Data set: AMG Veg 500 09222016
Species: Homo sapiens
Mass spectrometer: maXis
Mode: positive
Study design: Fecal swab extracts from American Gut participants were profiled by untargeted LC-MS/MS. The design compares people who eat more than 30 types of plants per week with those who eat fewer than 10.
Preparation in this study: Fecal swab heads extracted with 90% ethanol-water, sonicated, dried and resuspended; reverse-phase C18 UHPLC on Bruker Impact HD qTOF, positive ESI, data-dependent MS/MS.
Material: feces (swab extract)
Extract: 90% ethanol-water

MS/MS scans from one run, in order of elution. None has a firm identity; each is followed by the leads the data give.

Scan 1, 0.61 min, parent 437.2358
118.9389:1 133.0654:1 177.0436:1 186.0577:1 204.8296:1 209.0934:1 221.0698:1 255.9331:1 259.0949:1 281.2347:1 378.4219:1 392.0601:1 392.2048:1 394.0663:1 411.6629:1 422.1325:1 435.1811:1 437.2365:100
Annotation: Ion formula C18H38NaO10+; adduct and structure open. This ion alone may not settle the call.

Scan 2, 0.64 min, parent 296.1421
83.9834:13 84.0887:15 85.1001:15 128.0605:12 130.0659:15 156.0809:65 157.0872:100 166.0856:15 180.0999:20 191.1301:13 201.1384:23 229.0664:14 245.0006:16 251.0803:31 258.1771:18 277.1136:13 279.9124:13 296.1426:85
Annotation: Ion formula C14H22N3O2S+; adduct and structure open.

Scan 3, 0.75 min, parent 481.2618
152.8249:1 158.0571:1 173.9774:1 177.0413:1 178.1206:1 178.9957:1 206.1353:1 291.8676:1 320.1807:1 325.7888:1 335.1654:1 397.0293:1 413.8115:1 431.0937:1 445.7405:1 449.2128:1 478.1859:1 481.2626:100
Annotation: Ion formula C20H42NaO11+; adduct and structure open. This ion alone may not settle the call.

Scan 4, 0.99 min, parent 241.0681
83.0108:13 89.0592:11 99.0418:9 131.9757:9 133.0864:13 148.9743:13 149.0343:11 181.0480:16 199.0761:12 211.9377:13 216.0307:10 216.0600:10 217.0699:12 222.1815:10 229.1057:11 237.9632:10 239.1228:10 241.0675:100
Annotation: Best ion formula, uncertain: C9H14NaO6+.

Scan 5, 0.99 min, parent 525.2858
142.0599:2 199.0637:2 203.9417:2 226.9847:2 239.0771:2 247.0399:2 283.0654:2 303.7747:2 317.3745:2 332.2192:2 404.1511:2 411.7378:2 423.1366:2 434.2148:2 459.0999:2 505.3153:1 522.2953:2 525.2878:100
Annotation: Ion formula C22H46NaO12+; adduct and structure open. This ion alone may not settle the call.

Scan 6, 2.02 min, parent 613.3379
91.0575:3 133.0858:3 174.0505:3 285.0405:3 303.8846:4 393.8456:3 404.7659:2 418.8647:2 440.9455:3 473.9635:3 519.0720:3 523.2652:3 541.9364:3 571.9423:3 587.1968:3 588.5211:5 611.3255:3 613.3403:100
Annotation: Best ion formula, uncertain: C26H54NaO14+. This ion alone may not settle the call.

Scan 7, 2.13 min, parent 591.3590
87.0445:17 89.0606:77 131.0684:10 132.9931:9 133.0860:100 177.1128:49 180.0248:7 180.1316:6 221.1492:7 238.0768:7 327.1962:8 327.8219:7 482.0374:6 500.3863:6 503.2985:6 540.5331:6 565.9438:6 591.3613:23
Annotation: [M+H]+ of C26H54O14, probably HO-PEG13-OH, OCCOCCOCCOCCOCCOCCOCCOCCOCCOCCOCCOCCOCCO. Class: Organooxygen compounds. This scan alone may not settle the call. Estimated probability 0.79.
Fragment ions: 591.3613 C26H55O14+ (precursor); 177.1128 C8H17O4+ from *CCOCCOCCOCCO; 133.0860 C6H13O3+ from *CCOCCOCCO; 89.0606 C4H9O2+ from *CCOCCO; 87.0445 C4H7O2+
Chance of each structure for C26H54O14 [M+H]+: 0.79 HO-PEG13-OH, OCCOCCOCCOCCOCCOCCOCCOCCOCCOCCOCCOCCOCCO; 0.21 not listed

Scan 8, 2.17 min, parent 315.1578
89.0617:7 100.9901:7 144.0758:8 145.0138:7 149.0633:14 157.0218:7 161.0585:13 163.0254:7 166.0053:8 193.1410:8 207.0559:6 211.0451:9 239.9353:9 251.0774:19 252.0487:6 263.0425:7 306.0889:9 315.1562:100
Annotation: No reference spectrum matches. Formula: undetermined. Small ions: 144.0758 C5H10N3O2+.
